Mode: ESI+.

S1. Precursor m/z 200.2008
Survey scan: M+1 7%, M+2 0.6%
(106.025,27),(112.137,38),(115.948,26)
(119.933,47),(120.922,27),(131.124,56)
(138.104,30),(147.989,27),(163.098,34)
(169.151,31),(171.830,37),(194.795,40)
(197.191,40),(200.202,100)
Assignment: Ion formula probably C12H26NO+. This scan alone may not settle the call. Some main peaks are unassigned, so the spectrum may be mixed. Retention time: 506 s. CE 15.

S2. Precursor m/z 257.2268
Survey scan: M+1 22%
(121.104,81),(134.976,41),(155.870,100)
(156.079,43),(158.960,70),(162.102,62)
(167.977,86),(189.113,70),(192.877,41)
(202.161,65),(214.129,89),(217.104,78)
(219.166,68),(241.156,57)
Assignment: Ion formula probably C19H29+. This scan alone may not settle the call. Some main peaks are unassigned, so the spectrum may be mixed. Retention time: 503 s. CE 15.

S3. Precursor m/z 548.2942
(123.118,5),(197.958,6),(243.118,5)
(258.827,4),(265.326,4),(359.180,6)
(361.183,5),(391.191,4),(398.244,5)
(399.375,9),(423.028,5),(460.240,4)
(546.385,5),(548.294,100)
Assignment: Ion formula probably C24H48NNaO9P+. This ion alone may not settle the call. The spectrum may be mixed. Retention time: 524 s. CE 15.

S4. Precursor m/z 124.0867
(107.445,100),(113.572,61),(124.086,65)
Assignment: Ion formula C6H10N3+; adduct and structure open. This scan alone may not settle the call. Some main peaks are unassigned, so the spectrum may be mixed. The spectrum may be mixed. Retention time: 539 s. CE 15.

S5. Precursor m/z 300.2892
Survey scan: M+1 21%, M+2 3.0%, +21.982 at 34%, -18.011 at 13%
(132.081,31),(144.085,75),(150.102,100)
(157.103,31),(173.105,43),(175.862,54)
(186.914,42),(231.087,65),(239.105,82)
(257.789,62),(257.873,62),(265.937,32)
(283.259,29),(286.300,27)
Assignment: Ion formula probably C18H38NO2+. This scan alone may not settle the call. Some main peaks are unassigned, so the spectrum may be mixed. Retention time: 571 s. CE 15.

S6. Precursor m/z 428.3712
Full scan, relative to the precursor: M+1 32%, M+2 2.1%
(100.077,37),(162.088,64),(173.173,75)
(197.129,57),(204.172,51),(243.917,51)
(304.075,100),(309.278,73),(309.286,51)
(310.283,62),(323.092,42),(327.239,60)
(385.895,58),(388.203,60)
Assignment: Ion formula probably C25H50NO4+. This scan alone may not settle the call. Some main peaks are unassigned, so the spectrum may be mixed. Retention time: 516 s. CE 15.

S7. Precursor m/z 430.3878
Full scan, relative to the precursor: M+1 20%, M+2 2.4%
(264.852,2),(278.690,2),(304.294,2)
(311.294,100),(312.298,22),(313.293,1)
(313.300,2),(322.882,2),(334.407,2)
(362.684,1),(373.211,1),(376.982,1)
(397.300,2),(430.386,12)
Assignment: Ion formula probably C25H52NO4+. This scan alone may not settle the call. Estimated probability 0.79. Retention time: 526 s. CE 15.
Peak assignments: 311.294 = C20H39O2+; 430.386 = C25H52NO4+ precursor

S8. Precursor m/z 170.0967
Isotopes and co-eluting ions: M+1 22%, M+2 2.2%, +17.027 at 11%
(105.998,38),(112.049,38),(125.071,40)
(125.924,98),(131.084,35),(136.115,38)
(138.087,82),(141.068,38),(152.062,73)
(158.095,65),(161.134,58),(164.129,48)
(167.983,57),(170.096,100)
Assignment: Ion formula C12H12N+; adduct and structure open. This scan alone may not settle the call. Some main peaks are unassigned, so the spectrum may be mixed. Retention time: 623 s. CE 15.

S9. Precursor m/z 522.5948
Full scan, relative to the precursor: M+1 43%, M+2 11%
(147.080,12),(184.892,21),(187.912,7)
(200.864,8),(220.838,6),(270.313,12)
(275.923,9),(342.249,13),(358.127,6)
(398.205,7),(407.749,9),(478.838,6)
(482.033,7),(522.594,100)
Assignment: Ion formula probably C36H76N+. This scan alone may not settle the call. Retention time: 586 s. CE 15.

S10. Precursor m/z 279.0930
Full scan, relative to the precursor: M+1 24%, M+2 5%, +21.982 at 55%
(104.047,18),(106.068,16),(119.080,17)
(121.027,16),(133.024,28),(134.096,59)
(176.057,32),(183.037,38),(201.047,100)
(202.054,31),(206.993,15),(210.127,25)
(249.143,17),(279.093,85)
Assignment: Tentatively Triphenylphosphine oxide, O=P(c1ccccc1)(c1ccccc1)c1ccccc1 (C18H15OP, [M+H]+). Some main peaks are unassigned, so the spectrum may be mixed. Retention time: 608 s. CE 15.

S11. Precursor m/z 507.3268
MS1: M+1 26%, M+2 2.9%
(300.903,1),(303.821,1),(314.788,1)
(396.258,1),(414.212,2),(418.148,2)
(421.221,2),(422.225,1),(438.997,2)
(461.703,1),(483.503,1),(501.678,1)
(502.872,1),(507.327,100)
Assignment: Ion formula probably C29H47O7+. This scan alone may not settle the call. Retention time: 550 s. CE 15.

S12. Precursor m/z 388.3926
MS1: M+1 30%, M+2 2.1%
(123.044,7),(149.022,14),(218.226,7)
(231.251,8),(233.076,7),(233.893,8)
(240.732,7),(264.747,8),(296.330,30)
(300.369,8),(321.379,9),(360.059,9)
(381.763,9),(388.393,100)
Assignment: Ion formula probably C27H50N+. This scan alone may not settle the call. Retention time: 539 s. CE 15.

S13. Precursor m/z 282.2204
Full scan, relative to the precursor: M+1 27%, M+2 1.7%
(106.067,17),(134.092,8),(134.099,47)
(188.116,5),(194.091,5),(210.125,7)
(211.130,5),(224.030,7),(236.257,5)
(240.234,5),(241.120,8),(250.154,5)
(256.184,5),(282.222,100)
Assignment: Ion formula probably C20H28N+. This scan alone may not settle the call. Retention time: 591 s. CE 15.

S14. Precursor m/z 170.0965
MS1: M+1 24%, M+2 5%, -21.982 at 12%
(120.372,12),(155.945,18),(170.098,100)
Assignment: Ion formula C12H12N+; adduct and structure open. This scan alone may not settle the call. Retention time: 515 s. CE 15.

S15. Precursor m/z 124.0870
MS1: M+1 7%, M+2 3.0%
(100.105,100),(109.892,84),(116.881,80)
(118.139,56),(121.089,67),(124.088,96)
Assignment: Ion formula C6H10N3+; adduct and structure open. This scan alone may not settle the call. Some main peaks are unassigned, so the spectrum may be mixed. Retention time: 587 s. CE 15.

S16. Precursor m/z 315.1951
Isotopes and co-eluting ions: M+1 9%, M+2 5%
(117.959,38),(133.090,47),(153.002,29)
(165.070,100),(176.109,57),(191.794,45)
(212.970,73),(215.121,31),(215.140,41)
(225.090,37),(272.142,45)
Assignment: Ion formula C20H27O3+; adduct and structure open. This scan alone may not settle the call. Some main peaks are unassigned, so the spectrum may be mixed. Retention time: 508 s. CE 15.

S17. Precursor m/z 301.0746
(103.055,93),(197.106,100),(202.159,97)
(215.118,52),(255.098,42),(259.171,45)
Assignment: Ion formula probably C18H15NaOP+. This ion alone may not settle the call. Some main peaks are unassigned, so the spectrum may be mixed. The spectrum may be mixed. Retention time: 628 s. CE 15.

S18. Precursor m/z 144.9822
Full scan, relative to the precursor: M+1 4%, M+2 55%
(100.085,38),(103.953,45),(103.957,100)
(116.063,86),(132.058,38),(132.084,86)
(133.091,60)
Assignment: Ion formula probably C5H2N2NaS+. This scan alone may not settle the call. Some main peaks are unassigned, so the spectrum may be mixed. Retention time: 637 s. CE 15.

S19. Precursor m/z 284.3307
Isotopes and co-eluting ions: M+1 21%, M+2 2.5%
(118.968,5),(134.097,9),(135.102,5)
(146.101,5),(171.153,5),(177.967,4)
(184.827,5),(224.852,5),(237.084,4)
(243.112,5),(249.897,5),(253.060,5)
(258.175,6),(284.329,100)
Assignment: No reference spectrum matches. No formula scored well. Retention time: 511 s. CE 15.

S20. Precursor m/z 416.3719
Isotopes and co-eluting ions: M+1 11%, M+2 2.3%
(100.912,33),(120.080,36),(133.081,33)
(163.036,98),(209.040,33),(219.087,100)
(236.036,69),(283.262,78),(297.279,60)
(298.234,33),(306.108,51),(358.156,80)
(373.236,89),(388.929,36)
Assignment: Ion formula probably C24H50NO4+. This scan alone may not settle the call. Some main peaks are unassigned, so the spectrum may be mixed. Retention time: 521 s. CE 15.

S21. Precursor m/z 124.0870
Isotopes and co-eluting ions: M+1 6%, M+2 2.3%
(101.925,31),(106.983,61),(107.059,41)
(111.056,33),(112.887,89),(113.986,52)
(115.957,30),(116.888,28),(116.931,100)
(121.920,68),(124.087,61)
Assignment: Ion formula C6H10N3+; adduct and structure open. This scan alone may not settle the call. Some main peaks are unassigned, so the spectrum may be mixed. Retention time: 635 s. CE 15.

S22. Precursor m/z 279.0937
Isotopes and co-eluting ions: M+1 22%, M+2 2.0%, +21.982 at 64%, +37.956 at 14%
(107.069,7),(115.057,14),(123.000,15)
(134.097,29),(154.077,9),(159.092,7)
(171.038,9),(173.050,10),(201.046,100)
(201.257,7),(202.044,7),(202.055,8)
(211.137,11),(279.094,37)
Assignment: Tentatively Triphenylphosphine oxide, O=P(c1ccccc1)(c1ccccc1)c1ccccc1 (C18H15OP, [M+H]+). Class: Benzene and substituted derivatives. Estimated probability 0.61. Retention time: 644 s. CE 15.
Candidates for C18H15OP [M+H]+, with the chance of each: 61% Triphenylphosphine oxide, O=P(c1ccccc1)(c1ccccc1)c1ccccc1; 39% none of these
Peak assignments: 123.000 = C6H4OP+; 201.046 = C12H10OP+; 279.094 = C18H16OP+ precursor

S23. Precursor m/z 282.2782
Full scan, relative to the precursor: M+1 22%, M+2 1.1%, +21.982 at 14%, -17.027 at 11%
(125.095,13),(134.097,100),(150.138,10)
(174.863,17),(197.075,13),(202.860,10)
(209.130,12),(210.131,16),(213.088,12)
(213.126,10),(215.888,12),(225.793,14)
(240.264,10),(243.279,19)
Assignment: Ion formula probably C18H36NO+. This scan alone may not settle the call. Retention time: 557 s. CE 15.

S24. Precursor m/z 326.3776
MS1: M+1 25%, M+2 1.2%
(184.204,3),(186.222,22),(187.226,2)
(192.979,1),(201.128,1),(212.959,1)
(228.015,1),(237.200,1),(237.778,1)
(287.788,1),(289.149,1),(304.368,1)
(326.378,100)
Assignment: Tentatively Didecyl-dimethylammonium, CCCCCCCCCC[N+](C)(C)CCCCCCCCCC or a related isomer (C22H48N, [M]+). This scan alone may not settle the call. Estimated probability 0.53. Retention time: 514 s. CE 15.
Candidates for C22H48N [M]+, with the chance of each: 53% Didecyl-dimethylammonium, CCCCCCCCCC[N+](C)(C)CCCCCCCCCC; 47% none of these
Peak assignments: 186.222 = C12H28N+; 326.378 = C22H48N+ precursor

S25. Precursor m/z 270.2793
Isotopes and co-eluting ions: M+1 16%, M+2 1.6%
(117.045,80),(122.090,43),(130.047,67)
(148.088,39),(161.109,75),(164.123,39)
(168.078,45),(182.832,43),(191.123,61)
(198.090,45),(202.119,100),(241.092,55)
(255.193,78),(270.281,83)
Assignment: Ion formula C17H36NO+; adduct and structure open. This scan alone may not settle the call. Some main peaks are unassigned, so the spectrum may be mixed. Retention time: 588 s. CE 15.

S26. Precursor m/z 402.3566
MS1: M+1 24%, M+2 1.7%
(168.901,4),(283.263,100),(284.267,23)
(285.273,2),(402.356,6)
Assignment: Likely 2-hexadecanoyloxyethyl-bis(2-hydroxyethyl)-methylazanium, CCCCCCCCCCCCCCCC(=O)OCC[N+](C)(CCO)CCO or a close isomer (C23H48NO4, [M]+). Estimated probability 0.70. Retention time: 507 s. CE 15.
Candidates, with the chance of each: 70% 2-hexadecanoyloxyethyl-bis(2-hydroxyethyl)-methylazanium, CCCCCCCCCCCCCCCC(=O)OCC[N+](C)(CCO)CCO as [M]+; 3% 2-[2-[2-(methylamino)ethoxy]ethoxy]ethyl hexadecanoate, CCCCCCCCCCCCCCCC(=O)OCCOCCOCCNC as [M+H]+; 27% none of these
Peak assignments: 283.263 = C18H35O2+; 402.356 = C23H48NO4+ precursor

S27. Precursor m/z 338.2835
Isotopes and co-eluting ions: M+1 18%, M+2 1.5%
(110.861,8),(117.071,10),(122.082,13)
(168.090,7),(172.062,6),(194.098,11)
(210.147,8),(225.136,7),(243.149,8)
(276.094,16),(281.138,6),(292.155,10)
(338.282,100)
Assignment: Ion formula probably C24H36N+. This scan alone may not settle the call. Retention time: 632 s. CE 15.

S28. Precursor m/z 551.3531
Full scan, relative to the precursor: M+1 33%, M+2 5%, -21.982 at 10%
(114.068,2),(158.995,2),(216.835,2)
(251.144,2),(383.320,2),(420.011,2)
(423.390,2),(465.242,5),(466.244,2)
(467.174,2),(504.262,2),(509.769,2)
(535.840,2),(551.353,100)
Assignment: Ion formula C29H52NaO8+; adduct and structure open. This scan alone may not settle the call. Retention time: 551 s. CE 15.

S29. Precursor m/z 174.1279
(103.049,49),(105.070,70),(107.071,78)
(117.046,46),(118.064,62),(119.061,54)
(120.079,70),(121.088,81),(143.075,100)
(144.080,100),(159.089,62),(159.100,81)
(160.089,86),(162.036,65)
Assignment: Ion C12H16N+, likely [M+H]+ of C12H15N; structure open. Some main peaks are unassigned, so the spectrum may be mixed. The spectrum may be mixed. Retention time: 616 s. CE 15.

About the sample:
MS platform: Waters SYNAPT G2-S
